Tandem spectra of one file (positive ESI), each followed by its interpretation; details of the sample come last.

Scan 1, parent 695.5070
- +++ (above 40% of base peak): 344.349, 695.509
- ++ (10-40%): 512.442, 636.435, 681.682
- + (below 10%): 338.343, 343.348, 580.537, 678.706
Precursor loses C3H9N to 636.435. Ion formula C37H73N2NaO6P+; adduct and structure open. This ion alone may not settle the call. tR 4.5 min.

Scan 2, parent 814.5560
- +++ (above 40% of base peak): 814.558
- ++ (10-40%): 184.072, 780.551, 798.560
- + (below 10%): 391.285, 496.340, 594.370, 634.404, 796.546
Precursor loses H2O to 796.546. Ion formula probably C44H81NO10P+. tR 4.6 min.

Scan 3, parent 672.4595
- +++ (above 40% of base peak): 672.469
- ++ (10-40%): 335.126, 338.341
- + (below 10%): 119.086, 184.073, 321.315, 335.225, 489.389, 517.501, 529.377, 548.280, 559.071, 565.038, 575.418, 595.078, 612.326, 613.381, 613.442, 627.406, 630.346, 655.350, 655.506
Precursor loses C2H7N to 627.406. Small ions: 119.086 C9H11+. Tentative formulas, best first: C34H68NNaO8P+ 0.09. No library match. tR 4.6 min.

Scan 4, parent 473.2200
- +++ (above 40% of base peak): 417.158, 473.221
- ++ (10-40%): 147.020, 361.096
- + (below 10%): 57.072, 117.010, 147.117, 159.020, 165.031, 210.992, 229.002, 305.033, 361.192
Precursor loses C4H8 to 417.158. Tentative formulas, best first: C23H39O6P2+ 0.27. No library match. tR 4.7 min.

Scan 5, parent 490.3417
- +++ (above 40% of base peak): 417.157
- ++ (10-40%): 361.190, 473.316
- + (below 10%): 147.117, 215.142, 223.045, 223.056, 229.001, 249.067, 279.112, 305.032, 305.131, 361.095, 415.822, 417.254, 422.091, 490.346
Precursor loses NH3 to 473.316. Ion formula probably C29H49NO3P+. This scan alone may not settle the call. Some main peaks are unassigned, so the spectrum may be mixed. tR 4.7 min.

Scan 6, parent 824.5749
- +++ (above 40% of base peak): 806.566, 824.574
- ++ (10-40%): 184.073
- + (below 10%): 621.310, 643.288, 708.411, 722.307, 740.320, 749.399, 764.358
Precursor loses H2O to 806.566. Tentatively the lipid PC 38:5;O (C46H82NO9P, [M+H]+). tR 4.7 min.

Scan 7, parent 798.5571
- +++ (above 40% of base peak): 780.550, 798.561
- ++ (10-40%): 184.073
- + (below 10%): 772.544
Precursor loses H2O to 780.550. Ion formula probably C44H81NO9P+. This scan alone may not settle the call. tR 4.8 min.

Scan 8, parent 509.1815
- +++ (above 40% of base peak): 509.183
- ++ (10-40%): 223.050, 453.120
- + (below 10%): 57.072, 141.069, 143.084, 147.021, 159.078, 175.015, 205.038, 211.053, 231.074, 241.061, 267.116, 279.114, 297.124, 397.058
Likely metal adduct ion. tR 4.8 min.

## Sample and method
Sample: run type: pooled QC
Dataset: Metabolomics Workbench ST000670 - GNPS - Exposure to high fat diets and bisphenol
